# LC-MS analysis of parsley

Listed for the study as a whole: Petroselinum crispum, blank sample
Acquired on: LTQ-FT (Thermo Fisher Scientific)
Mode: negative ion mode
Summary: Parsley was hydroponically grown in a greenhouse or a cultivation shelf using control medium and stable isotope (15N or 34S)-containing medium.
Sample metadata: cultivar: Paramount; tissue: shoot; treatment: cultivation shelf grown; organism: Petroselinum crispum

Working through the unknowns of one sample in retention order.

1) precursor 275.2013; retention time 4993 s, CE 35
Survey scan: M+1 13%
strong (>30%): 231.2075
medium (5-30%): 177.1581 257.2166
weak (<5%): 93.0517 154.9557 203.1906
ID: Tentative composition C18H27O2-.

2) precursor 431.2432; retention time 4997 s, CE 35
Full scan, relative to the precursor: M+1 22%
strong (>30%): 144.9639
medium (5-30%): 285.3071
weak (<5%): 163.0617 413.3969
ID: Tentative composition C25H35O6-. Another ion of the same compound would help confirm this. Some main peaks are unassigned, so the spectrum may be mixed.

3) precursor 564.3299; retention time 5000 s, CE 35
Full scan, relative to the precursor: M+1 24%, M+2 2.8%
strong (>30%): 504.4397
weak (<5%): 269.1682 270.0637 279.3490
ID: Tentative composition C27H51NO9P-. Another ion of the same compound would help confirm this. Some main peaks are unassigned, so the spectrum may be mixed.

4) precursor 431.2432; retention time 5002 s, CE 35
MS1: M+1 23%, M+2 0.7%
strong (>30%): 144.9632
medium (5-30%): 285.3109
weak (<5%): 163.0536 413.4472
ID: Tentative composition C25H35O6-. Another ion of the same compound would help confirm this. Some main peaks are unassigned, so the spectrum may be mixed.

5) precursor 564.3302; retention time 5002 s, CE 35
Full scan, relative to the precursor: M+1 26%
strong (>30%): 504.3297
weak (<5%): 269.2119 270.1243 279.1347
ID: Tentative composition C27H51NO9P-. Another ion of the same compound would help confirm this.

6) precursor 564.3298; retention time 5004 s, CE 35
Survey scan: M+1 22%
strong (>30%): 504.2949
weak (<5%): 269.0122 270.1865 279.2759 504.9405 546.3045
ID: Tentative composition C27H51NO9P-. Another ion of the same compound would help confirm this. Some main peaks are unassigned, so the spectrum may be mixed.

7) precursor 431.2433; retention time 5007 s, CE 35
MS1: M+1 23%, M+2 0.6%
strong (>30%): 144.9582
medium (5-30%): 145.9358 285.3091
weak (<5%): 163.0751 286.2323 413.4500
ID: Tentative composition C25H35O6-. Another ion of the same compound would help confirm this. Some main peaks are unassigned, so the spectrum may be mixed.

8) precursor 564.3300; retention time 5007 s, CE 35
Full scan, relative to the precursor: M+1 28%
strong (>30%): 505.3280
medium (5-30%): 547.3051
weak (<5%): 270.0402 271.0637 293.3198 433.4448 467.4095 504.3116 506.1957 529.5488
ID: A weak lead: LPC 18:2, C26H50NO7P, [M+HCOO]-. Another ion of the same compound would help confirm this. (p = 0.60).
Assigned peaks: 505.3280: C26H50O7P- loss of CHNO2 | 547.3051: C27H48O9P- loss of NH3

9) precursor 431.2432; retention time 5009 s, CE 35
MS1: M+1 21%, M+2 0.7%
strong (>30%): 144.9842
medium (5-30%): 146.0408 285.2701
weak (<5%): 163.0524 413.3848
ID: Tentative composition C25H35O6-. Another ion of the same compound would help confirm this. Some main peaks are unassigned, so the spectrum may be mixed.

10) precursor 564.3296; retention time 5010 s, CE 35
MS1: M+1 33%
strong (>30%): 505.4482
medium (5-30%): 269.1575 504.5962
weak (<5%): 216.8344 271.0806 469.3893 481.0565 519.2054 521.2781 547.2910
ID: Tentative composition C27H51NO9P-. Another ion of the same compound would help confirm this. Some main peaks are unassigned, so the spectrum may be mixed.

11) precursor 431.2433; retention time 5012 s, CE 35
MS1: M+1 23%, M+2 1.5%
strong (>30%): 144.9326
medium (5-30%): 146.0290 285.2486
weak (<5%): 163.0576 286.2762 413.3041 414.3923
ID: The ion is C25H35O6-. This scan alone may not settle the call. Some main peaks are unassigned, so the spectrum may be mixed.

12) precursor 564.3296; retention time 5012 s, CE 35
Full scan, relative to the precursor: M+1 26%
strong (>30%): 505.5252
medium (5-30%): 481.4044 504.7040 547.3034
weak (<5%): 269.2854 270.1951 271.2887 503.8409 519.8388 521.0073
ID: Tentative composition C27H51NO9P-. Another ion of the same compound would help confirm this. Some main peaks are unassigned, so the spectrum may be mixed.

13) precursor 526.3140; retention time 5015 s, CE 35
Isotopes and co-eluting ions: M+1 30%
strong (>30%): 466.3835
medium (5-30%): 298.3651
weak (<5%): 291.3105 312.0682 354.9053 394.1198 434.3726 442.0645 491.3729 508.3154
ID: Tentative composition C24H49NO9P-. This scan alone may not settle the call. Some main peaks are unassigned, so the spectrum may be mixed.

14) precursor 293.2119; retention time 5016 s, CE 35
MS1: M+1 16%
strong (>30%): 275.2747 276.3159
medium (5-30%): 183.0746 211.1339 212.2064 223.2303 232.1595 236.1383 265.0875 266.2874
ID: Tentative composition C18H29O3-. Some main peaks are unassigned, so the spectrum may be mixed.

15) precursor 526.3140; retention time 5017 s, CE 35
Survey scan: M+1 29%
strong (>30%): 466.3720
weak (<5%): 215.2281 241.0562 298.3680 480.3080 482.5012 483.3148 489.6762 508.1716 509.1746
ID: Tentative composition C24H49NO9P-. Some main peaks are unassigned, so the spectrum may be mixed.

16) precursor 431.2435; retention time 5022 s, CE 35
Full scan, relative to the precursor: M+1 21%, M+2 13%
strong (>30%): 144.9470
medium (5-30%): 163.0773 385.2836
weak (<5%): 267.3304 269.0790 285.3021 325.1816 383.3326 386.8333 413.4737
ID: The ion is C25H35O6-. This scan alone may not settle the call. Some main peaks are unassigned, so the spectrum may be mixed.

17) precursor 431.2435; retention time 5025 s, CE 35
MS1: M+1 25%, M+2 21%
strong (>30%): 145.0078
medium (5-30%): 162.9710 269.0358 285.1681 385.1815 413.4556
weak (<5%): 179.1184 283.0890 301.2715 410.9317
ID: The ion is C25H35O6-. This scan alone may not settle the call. Some main peaks are unassigned, so the spectrum may be mixed.

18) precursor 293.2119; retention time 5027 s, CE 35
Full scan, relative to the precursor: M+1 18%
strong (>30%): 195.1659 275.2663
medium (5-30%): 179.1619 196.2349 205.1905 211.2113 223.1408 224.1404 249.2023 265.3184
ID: Tentative composition C18H29O3-. Some main peaks are unassigned, so the spectrum may be mixed.

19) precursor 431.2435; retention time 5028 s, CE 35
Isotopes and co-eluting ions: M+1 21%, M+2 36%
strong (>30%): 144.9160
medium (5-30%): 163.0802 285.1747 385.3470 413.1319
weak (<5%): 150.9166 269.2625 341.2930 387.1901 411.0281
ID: The ion is C25H35O6-. This scan alone may not settle the call. Some main peaks are unassigned, so the spectrum may be mixed.

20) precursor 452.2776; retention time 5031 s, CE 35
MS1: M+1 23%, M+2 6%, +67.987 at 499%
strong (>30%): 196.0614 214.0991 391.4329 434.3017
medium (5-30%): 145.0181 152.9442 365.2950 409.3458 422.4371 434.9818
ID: Tentative composition C21H43NO7P-. This scan alone may not settle the call. (p = 0.82).
Assigned peaks: 196.0614: C9H10NO4- | 214.0991: C14H14O2-•

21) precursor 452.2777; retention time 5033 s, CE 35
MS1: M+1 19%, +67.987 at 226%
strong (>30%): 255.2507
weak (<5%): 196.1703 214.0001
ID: Tentative composition C21H43NO7P-. This scan alone may not settle the call.

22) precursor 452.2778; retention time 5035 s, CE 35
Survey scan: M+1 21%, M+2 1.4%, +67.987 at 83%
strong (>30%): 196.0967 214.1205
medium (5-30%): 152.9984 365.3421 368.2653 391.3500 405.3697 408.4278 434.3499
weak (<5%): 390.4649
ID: Tentative composition C21H43NO7P-.

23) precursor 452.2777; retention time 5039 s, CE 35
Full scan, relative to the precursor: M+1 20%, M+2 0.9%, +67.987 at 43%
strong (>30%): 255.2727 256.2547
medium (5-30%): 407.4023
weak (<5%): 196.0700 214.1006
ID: Tentative composition C21H43NO7P-. This scan alone may not settle the call.

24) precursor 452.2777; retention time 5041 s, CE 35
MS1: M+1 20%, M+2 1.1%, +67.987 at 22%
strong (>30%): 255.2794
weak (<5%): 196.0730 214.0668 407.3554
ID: Tentative composition C21H43NO7P-. This scan alone may not settle the call.

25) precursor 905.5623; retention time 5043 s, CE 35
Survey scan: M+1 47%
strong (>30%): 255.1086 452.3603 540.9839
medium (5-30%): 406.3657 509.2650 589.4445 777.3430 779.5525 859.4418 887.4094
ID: A weak lead: LPE 16:0, C21H44NO7P, [2M-H]-. Another ion of the same compound would help confirm this. (p = 0.50).
Assigned peaks: 255.1086: C9H19O8- | 452.3603: C23H50NO7- | 589.4445: C31H61N2O8-

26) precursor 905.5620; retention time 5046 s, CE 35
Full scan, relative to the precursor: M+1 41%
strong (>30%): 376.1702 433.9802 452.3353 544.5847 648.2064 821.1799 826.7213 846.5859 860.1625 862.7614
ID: Tentative composition C42H87N2O14P2-. Another ion of the same compound would help confirm this. Some main peaks are unassigned, so the spectrum may be mixed.

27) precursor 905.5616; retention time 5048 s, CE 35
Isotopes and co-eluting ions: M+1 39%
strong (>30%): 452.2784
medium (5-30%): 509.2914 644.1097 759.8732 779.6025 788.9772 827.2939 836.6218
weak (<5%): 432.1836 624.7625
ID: Tentative composition C42H87N2O14P2-. Another ion of the same compound would help confirm this. (p = 0.75).
Assigned peaks: 452.2784: C21H43NO7P- | 509.2914: C23H47N2O6P2- | 779.6025: C41H83N2O11-

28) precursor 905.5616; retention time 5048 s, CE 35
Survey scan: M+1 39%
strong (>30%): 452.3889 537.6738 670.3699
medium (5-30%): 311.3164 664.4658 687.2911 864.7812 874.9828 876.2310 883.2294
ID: A weak lead: LPE 16:0, C21H44NO7P, [2M-H]-. Another ion of the same compound would help confirm this. (p = 0.60).
Assigned peaks: 664.4658: C34H66NO11- | 670.3699: C27H62NO13P2-

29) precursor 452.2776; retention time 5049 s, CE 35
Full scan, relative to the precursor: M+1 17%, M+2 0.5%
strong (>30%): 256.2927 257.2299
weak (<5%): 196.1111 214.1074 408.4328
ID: Tentative composition C21H43NO7P-. This scan alone may not settle the call. Some main peaks are unassigned, so the spectrum may be mixed.

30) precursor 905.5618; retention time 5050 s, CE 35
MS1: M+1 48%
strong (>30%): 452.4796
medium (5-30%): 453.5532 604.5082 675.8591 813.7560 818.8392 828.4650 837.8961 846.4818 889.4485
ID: Tentative composition C42H87N2O14P2-. Another ion of the same compound would help confirm this. Some main peaks are unassigned, so the spectrum may be mixed.
